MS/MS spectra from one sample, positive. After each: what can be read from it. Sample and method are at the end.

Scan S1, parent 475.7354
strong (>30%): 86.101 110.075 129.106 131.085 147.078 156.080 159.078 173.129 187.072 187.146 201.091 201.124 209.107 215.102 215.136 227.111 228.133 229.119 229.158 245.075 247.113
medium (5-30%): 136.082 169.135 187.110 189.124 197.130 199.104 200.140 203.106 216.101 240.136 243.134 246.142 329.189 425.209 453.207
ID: Low-mass fragments fit 173.129 C8H17N2O2+, 131.085 C10H11+. tR 3.0 min.

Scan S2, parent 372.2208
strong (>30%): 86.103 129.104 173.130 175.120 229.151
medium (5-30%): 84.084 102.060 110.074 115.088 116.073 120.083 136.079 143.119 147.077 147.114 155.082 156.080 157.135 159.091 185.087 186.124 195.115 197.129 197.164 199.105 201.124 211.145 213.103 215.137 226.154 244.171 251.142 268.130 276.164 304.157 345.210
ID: Low-mass fragments fit 155.082 C7H11N2O2+, 147.114 C6H15N2O2+, 147.077 C5H11N2O3+. tR 3.0 min.

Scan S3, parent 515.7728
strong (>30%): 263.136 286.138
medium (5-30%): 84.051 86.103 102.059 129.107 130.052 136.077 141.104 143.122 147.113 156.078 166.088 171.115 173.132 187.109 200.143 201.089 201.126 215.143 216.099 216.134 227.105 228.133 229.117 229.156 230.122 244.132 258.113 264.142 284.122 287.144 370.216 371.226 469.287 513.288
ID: Low-mass fragments fit 136.077 C8H10NO+. tR 3.3 min.

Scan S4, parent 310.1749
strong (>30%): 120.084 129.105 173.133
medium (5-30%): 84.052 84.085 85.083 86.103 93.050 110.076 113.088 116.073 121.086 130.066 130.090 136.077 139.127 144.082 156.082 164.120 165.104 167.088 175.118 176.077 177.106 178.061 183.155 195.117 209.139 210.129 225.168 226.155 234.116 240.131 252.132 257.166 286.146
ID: Mass differences fit C6H10O4 to 164.120. Low-mass fragments fit 130.066 C9H8N+. tR 3.0 min.

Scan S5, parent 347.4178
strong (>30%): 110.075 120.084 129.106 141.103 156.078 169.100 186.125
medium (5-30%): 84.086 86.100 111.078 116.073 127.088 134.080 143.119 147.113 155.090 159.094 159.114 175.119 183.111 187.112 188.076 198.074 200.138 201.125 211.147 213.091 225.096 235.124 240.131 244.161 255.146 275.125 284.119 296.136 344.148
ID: Low-mass fragments fit 147.113 C6H15N2O2+, 141.103 C7H13N2O+. tR 2.9 min.

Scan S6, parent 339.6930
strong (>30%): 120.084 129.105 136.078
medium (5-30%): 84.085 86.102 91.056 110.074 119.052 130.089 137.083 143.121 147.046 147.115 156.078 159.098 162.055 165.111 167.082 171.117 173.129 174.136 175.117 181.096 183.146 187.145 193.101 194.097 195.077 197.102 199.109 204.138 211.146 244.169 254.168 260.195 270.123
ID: Not annotated. tR 3.0 min.

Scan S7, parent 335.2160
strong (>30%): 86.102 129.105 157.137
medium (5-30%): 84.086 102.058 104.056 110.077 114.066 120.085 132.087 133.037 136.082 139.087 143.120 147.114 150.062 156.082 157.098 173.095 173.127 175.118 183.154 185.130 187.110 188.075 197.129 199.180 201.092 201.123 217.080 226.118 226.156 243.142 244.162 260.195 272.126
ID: No confident match or formula. tR 2.9 min.

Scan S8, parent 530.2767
strong (>30%): 129.106 169.098 [C8H13N2O2+] 169.136 201.123 203.106 [C11H13N3O+•] 229.152 231.098 [C9H15N2O5+] 342.128 [C9H20N5O9+]
medium (5-30%): 84.085 86.103 110.075 131.121 141.103 [C7H13N2O+] 145.098 [C6H13N2O2+] 155.081 [C7H11N2O2+] 173.094 175.122 183.118 [C14H15+] 183.150 [C10H19N2O+] 185.092 [C8H13N2O3+] 186.123 187.072 [C7H11N2O4+] 195.114 [C10H15N2O2+] 199.112 [C14H15O+] 200.106 212.110 213.088 [C9H13N2O4+] 215.140 [C10H19N2O3+] 226.121 227.102 [C8H13N5O3+•] 229.119 [C10H17N2O4+] 230.157 240.130 [C6H18N5O5+] 242.149 244.162 245.079
ID: C23H40N5O9+; most likely C23H39N5O9 as [M+H]+. No structure assigned. This scan alone may not settle the call. tR 3.0 min.

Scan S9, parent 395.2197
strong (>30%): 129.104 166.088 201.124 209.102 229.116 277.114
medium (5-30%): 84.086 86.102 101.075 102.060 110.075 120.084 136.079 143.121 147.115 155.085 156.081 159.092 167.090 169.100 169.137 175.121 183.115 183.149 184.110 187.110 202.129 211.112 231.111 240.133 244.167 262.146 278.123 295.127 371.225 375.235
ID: Low-mass fragments fit 166.088 C9H12NO2+, 159.092 C10H11N2+, 156.081 C11H10N+. Possible markers: 159.092 (tryptophan immonium). tR 3.3 min.

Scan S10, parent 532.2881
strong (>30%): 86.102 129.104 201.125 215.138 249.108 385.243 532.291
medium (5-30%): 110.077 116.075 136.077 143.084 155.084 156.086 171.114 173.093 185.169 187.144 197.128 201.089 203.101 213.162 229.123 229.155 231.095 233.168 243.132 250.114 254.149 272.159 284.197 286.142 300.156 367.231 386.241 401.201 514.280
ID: Low-mass fragments fit 173.093 C7H13N2O3+, 171.114 C8H15N2O2+, 136.077 C8H10NO+. tR 3.2 min.

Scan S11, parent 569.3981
strong (>30%): 213.158 244.166 [C11H22N3O3+]
medium (5-30%): 84.086 86.101 129.105 147.115 185.166 [C10H21N2O+] 211.146 [C11H19N2O2+] 213.090 214.162 226.154 245.168 357.244 569.400 [C28H53N6O6+ precursor]
weak (<5%): 110.075 120.084 130.091 136.077 141.107 155.086 [C12H11+] 159.096 183.150 [C10H19N2O+] 187.108 [C8H15N2O3+] 197.129 198.136 199.107 201.127 203.104 215.139 223.156 229.125 229.147 235.115
ID: C28H53N6O6+; most likely C28H52N6O6 as [M+H]+. No structure assigned. tR 3.1 min.

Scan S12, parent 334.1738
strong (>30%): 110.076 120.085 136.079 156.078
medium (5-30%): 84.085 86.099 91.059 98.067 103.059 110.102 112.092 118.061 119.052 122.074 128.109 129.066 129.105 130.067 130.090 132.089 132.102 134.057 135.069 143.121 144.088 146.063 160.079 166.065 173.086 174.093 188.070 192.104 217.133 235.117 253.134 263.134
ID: Tentative composition C17H24N3O4+. Some main peaks are unassigned, so the spectrum may be mixed. tR 3.1 min.

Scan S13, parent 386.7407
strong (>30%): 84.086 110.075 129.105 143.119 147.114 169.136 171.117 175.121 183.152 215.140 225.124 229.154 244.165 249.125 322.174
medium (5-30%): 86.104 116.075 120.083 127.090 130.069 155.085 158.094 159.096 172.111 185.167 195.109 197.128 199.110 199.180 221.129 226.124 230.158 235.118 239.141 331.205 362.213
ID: Low-mass fragments fit 171.117 C13H15+. tR 3.2 min.

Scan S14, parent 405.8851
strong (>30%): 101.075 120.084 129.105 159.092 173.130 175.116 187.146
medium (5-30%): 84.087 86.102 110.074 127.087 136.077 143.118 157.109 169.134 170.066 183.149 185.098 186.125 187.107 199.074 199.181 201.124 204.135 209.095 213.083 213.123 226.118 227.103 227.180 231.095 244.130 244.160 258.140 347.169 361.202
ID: Low-mass fragments fit 159.092 C10H11N2+, 157.109 C6H13N4O+. Possible markers: 159.092 (tryptophan immonium). tR 3.3 min.

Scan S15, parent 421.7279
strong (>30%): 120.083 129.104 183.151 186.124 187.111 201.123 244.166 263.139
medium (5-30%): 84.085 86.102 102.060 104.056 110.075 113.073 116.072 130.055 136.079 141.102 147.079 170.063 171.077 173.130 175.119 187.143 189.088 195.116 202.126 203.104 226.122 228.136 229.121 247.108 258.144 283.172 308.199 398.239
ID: Low-mass fragments fit 171.077 C7H11N2O3+, 116.072 C5H10NO2+. tR 3.1 min.

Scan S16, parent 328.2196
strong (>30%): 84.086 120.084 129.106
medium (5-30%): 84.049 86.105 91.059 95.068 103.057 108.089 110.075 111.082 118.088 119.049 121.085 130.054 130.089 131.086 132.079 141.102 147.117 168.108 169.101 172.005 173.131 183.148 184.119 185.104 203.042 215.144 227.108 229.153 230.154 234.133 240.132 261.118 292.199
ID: Tentative composition C16H30N3O4+. This scan alone may not settle the call. Some main peaks are unassigned, so the spectrum may be mixed. tR 3.0 min.

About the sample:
Organism: Mus musculus
MS platform: maXis 4G
Preparation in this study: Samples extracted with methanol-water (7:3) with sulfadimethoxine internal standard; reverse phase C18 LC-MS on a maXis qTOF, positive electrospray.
Extract: methanol-water (7:3)
Treatment: taurocholic acid gavage
Material: duodenum
Dataset: Bile acids gavage experiment
Tags: bile acids, mice
Accession: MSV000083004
